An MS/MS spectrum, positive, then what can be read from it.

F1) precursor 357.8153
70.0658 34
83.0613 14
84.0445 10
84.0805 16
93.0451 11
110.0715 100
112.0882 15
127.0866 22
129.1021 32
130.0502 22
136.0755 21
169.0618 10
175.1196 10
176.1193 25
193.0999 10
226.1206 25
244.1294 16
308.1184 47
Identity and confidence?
By mass alone: 130.0502 C5H8NO3+, 84.0805 C5H10N+, 84.0445 C4H6NO+, 83.0613 C4H7N2+, 70.0658 C4H8N+. Eluted at 0.5 min.

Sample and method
Species: Homo sapiens
Mass spectrometer: maXis
Material: saliva
Extract: methanol
Time: time point 5
Method: Vials
Title: SEED - Saliva Metabolomics
Tags: SEED, Saliva
Accession: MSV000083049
